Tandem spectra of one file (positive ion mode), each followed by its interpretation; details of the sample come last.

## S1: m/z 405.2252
main peaks (over 10%): [387.2139 [C21H32NaO5+ (H2O lost)], 405.2245 [precursor]]
other peaks (up to 10%): [70.0655, 110.0721, 129.1055, 157.0613 [C9H10NaO+], 388.2174, 403.2142]
ID: Ion formula C21H34NaO6+; adduct and structure open. A better scan would help confirm this. (p = 0.91). tR 4.2 min.
Candidates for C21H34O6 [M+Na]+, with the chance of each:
  Stemphyloxin I, CCC(CO)C1C(C)(O)C(=O)C2CC(C)(O)CC(C)C2C1(C)C(=O)C=CO, p=0.18
  not listed, p=0.82

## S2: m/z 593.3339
main peaks (over 10%): [343.1655 [C19H23N2O4+], 344.1726 [C19H24N2O4+•], 345.1766, 468.2502, 469.2554 [C26H35N3O5+•], 593.3339 [precursor]]
other peaks (up to 10%): [271.1451, 285.1600, 301.1574, 346.1794, 466.2359, 467.2426, 470.2606, 471.2649, 591.3193]
ID: Ion C33H45N4O6+, likely [M+H]+ of C33H44N4O6; structure open. (p = 0.88). tR 4.8 min.
Candidates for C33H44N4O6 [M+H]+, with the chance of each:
  CCC1=C(C)C(=O)NC1CC1=NC(=Cc2[nH]c(CC3NC(=O)C(CC)C3C)c(C)c2CCC(=O)O)C(CCC(=O)O)=C1C (in silico), p=0.12
  CCC=C(C)C(Cc1[nH]c(C=C2N=C(CC3NC(=O)C(C)=C3CC)C(C)=C2CCC(=O)O)c(CCC(=O)O)c1C)NC=O, p=0.04
  not listed, p=0.84

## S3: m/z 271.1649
main peaks (over 10%): [136.0750 [C8H10NO+], 154.0858 [C8H12NO2+], 171.1116 [C8H15N2O2+], 271.1650 [precursor]]
other peaks (up to 10%): [80.0507, 81.0701 [C6H9+], 82.0650 [C5H8N+], 83.0506, 84.0816 [C5H10N+], 94.0656 [C6H8N+], 96.0417, 98.0966 [C6H12N+], 100.0760 [C5H10NO+], 101.0593 [C5H9O2+], 108.0807 [C7H10N+], 120.0809 [C8H10N+], 126.0905 [C7H12NO+], 134.0972 [C9H12N+], 144.1013 [C7H14NO2+], 145.1039, 152.0705 [C8H10NO2+], 153.1021 [C8H13N2O+], 164.0715, 170.0789, 172.0765, 178.0875, 253.1544 [C13H21N2O3+ (H2O lost)], 269.1471]
ID: Ion C13H23N2O4+, likely [M+H]+ of C13H22N2O4; structure open. (p = 0.77). tR 3.6 min.
Candidates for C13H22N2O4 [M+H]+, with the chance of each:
  O=C(O)CCCCN=CCC=NCCCCC(=O)O (in silico), p=0.10
  not listed, p=0.90

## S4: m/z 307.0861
main peaks (over 10%): [93.0335 [C6H5O+], 95.0605 [C5H7N2+], 96.0671, 108.0452, 120.0446 [C7H6NO+ from *c1ccc(NC=O)cc1], 122.0704 [C6H8N3+ from *Nc1nc(C)cc(C)n1], 123.0785 [C6H9N3+•], 124.0860 [C6H10N3+ from *Nc1nc(C)cc(C)n1], 125.0709 [C6H9N2O+], 136.0390 [C7H6NO2+], 148.0502 [C7H6N3O+], 184.0058 [C7H6NO3S+ from *S(=O)(=O)c1ccc(NC=O)cc1], 186.0338, 204.0427, 213.1145, 241.1069, 307.0858 [precursor]]
other peaks (up to 10%): [65.0391 [C5H5+], 92.0499 [C6H6N+], 105.0397, 121.0488, 138.0563, 149.0533, 186.0019, 192.0958, 205.0466, 242.1129, 249.0379]
ID: [M+H]+ of C13H14N4O3S, probably Cc1cc(C)nc(NS(=O)(=O)c2ccc(NC=O)cc2)n1. (p = 0.72). tR 3.8 min.
Candidates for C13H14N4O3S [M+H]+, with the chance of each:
  Cc1cc(C)nc(NS(=O)(=O)c2ccc(NC=O)cc2)n1, p=0.72
  not listed, p=0.28

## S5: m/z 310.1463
main peaks (over 10%): [100.0211 [C4H6NS+], 105.0018, 146.0263 [C5H8NO2S+], 310.1468 [precursor]]
other peaks (up to 10%): [84.0800 [C5H10N+], 86.9894 [C3H3OS+], 110.0706, 129.0984, 130.0825, 147.0300, 148.0232, 207.1137, 249.0395]
ID: Best ion formula, uncertain: C16H24NO3S+. A better scan would help confirm this. (p = 0.72). tR 3.6 min.
Candidates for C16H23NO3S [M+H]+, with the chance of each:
  CCC(C)(C)c1ccc(OCC2NC(C(=O)O)CS2)cc1, p=0.21
  Cc1ccc(C(C)(C)C)c(OCC2NC(C(=O)O)CS2)c1, p=0.04
  not listed, p=0.75

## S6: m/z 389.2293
main peaks (over 10%): [371.2192 [C21H32NaO4+ (H2O lost)], 372.2208, 389.2290 [precursor]]
other peaks (up to 10%): [137.1037, 157.0602, 180.1021, 301.1567, 343.0822, 369.0666, 373.2274, 387.0789]
ID: [M+Na]+ of C21H34O5, probably Arbaprostil, CCCCCC(C)(O)C=CC1C(O)CC(=O)C1CC=CCCCC(=O)O. Likely class: Fatty Acyls. (p = 0.74). tR 4.5 min.
Candidates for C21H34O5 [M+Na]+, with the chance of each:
  Arbaprostil, CCCCCC(C)(O)C=CC1C(O)CC(=O)C1CC=CCCCC(=O)O, p=0.74
  not listed, p=0.26

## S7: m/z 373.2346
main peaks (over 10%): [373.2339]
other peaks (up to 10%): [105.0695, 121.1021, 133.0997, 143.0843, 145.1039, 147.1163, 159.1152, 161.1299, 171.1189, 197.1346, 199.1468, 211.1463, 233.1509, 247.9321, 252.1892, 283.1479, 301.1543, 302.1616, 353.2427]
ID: Ion C21H34NaO4+, likely [M+Na]+ of C21H34O4; structure open. tR 5.1 min.

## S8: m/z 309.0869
main peaks (over 10%): [206.0827 [C14H10N2+•], 263.0808 [C16H11N2O2+ (CH2O2 lost)], 264.0849, 281.0916 [C16H13N2O3+ (CO lost)]]
other peaks (up to 10%): [156.0125, 157.0582, 180.0813, 205.0756 [C14H9N2+], 207.0876, 217.0796, 233.0700, 234.0793, 235.0890, 236.0665, 249.0389, 265.0863, 282.0960, 291.0813, 309.0898 [precursor]]
ID: [M+H]+ of C17H12N2O4, probably Flazin, O=C(O)c1cc2c([nH]c3ccccc32)c(-c2ccc(CO)o2)n1. (p = 0.81). tR 4.9 min.
Candidates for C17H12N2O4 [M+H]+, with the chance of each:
  Flazin, O=C(O)c1cc2c([nH]c3ccccc32)c(-c2ccc(CO)o2)n1, p=0.81
  not listed, p=0.19

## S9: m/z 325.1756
main peaks (over 10%): [207.1122 [C11H15N2O2+], 225.1234 [C11H17N2O3+], 325.1755 [precursor]]
other peaks (up to 10%): [83.0494 [C5H7O+], 101.0598 [C5H9O2+], 124.0628, 125.0695, 126.0548 [C6H8NO2+], 127.0565, 138.0777, 151.0866, 163.0852, 179.1150, 189.1002, 208.1154, 224.1136, 226.1241, 307.1644 [C16H23N2O4+ (H2O lost)], 308.1687]
ID: Ion C16H25N2O5+, likely [M+H]+ of C16H24N2O5; structure open. A better scan would help confirm this. (p = 0.74). tR 3.8 min.

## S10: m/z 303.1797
main peaks (over 10%): [115.0752 [C6H11O2+], 119.0847 [C9H11+], 121.1000 [C9H13+], 159.1165 [C12H15+], 160.1203, 161.1331 [C12H17+], 175.1470 [C13H19+], 203.1433 [C14H19O+]]
other peaks (up to 10%): [93.0707, 105.0711, 107.0840, 133.1001 [C10H13+], 144.0879, 161.0947, 163.1109 [C11H15O+], 179.1077, 180.1004, 189.1259, 204.1483, 221.1549]
ID: Best ion formula, uncertain: C15H27O6+. This ion alone may not settle the call. (p = 0.61). tR 4.2 min.

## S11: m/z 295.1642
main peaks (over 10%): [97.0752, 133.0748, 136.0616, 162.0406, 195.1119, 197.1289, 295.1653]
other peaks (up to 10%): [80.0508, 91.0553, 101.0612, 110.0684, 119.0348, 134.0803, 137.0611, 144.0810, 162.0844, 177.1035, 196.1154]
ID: Ion formula C15H23N2O4+; adduct and structure open. A better scan would help confirm this. tR 3.6 min.

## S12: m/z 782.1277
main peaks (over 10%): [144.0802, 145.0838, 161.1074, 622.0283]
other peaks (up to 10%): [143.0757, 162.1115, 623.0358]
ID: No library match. No confident formula. Small ions: 161.1074 C10H13N2+, 144.0802 C10H10N+. tR 3.3 min.

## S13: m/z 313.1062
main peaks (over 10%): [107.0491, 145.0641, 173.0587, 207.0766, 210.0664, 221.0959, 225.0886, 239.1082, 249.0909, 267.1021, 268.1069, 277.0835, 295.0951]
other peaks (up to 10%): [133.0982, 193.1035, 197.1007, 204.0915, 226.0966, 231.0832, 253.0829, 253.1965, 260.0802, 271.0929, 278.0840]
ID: Ion C18H17O5+, likely [M+H]+ of C18H16O5; structure open. tR 4.5 min.

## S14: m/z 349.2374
main peaks (over 10%): [85.0640 [C5H9O+], 107.0858 [C8H11+], 119.0847 [C9H11+], 121.1005 [C9H13+], 131.0856 [C10H11+], 133.1005 [C10H13+], 143.0845 [C11H11+], 145.1011 [C11H13+], 147.1162 [C11H15+], 157.1008 [C12H13+], 159.1167 [C12H15+], 161.1326 [C12H17+], 171.1156 [C13H15+], 173.1321 [C13H17+], 185.1319 [C14H17+], 189.1275 [C13H17O+], 197.1336, 199.1477 [C15H19+], 211.1467, 225.1635, 227.1780, 253.1952 [C19H25+ (C2H8O4 lost)], 267.2087, 269.1888 [C19H25O+ (C2H8O3 lost)], 271.2065, 289.2153 [C19H29O2+ (C2H4O2 lost)], 295.2060 [C21H27O+ (3 H2O lost)], 313.2173]
ID: [M+H]+ of C21H32O4, probably CC(=O)C1(O)CCC2C3CCC4CC(O)CCC4(C)C3C(=O)CC21C. (p = 0.71). tR 5.1 min.
Candidates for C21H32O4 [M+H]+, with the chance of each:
  CC(=O)C1(O)CCC2C3CCC4CC(O)CCC4(C)C3C(=O)CC21C, p=0.71
  CC(=O)C1(O)CCC2C3CC(=O)C4CC(O)CCC4(C)C3CCC21C, p=0.07
  not listed, p=0.22

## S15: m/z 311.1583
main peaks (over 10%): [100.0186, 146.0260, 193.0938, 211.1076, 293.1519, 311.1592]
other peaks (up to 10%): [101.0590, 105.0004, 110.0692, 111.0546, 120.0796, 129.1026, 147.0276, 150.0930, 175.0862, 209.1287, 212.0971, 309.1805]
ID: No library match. No confident formula. Small ions: 129.1026 C6H13N2O+, 111.0546 C5H7N2O+. tR 3.7 min.

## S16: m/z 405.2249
main peaks (over 10%): [387.2123 [C21H32NaO5+ (H2O lost)], 405.2251 [precursor]]
other peaks (up to 10%): [388.2169]
ID: Best ion formula, uncertain: C21H34NaO6+. (p = 0.86). tR 4.2 min.

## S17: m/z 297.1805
main peaks (over 10%): [180.1007 [C10H14NO2+], 181.1039, 297.1811 [precursor]]
other peaks (up to 10%): [80.0479, 101.0565, 150.0905 [C9H12NO+], 159.0932, 197.1286 [C10H17N2O2+]]
ID: Ion C15H25N2O4+, likely [M+H]+ of C15H24N2O4; structure open. A better scan would help confirm this. (p = 0.77). tR 3.7 min.

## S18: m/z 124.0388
main peaks (over 10%): [78.0345 [C5H4N+ (CH2O2 lost)], 80.0495 [C5H6N+ (CO2 lost)], 96.0446 [C5H6NO+ (CO lost)], 124.0394 [precursor]]
other peaks (up to 10%): [81.0550]
ID: [M+H]+ of C6H5NO2, probably nicotinic acid, O=C(O)c1cccnc1. (p = 0.89). tR 0.4 min.
Candidates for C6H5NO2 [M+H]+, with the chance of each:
  nicotinic acid, O=C(O)c1cccnc1, p=0.89
  not listed, p=0.11

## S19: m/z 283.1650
main peaks (over 10%): [83.0602 [C4H7N2+], 136.0615, 183.1120 [C9H15N2O2+], 283.1650 [precursor]]
other peaks (up to 10%): [84.0796, 101.0599 [C5H9O2+], 157.0609 [C6H9N2O3+], 162.0403, 281.1523]
ID: Best ion formula, uncertain: C14H23N2O4+. This ion alone may not settle the call. (p = 0.55). tR 3.4 min.

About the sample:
Sample origin: Rattus norvegicus
Instrument: impact
Preparation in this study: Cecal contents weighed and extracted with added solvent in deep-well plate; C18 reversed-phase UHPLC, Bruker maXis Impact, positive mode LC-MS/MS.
Material: cecal content
Method: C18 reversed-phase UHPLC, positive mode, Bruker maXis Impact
